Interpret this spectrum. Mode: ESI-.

Spectrum(spectrum=1, pepmass=389.1812, z="1-", energy=30, peak_list={51.9996: 61, 59.0138: (999, "C2H3O2-"), 65.7277: 73, 103.3130: 59, 112.6367: 59})
Assignment: The ion is C18H29O9-. This scan alone may not settle the call. (p = 0.96) The spectrum may be mixed. Elutes at 7.3 min.

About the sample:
Sample origin: Caenorhabditis elegans
Acquired on: Thermo Orbitrap ID-X Tribrid
This injection: material: whole worms (day 1 adults); time: day 1 adult; genotype: osm-8(dr170) mutant; medium: NGM plates with OP50, 51 mM NaCl; method: negative mode lipidomics, C18; sample source: C.Elegans tissue
Project: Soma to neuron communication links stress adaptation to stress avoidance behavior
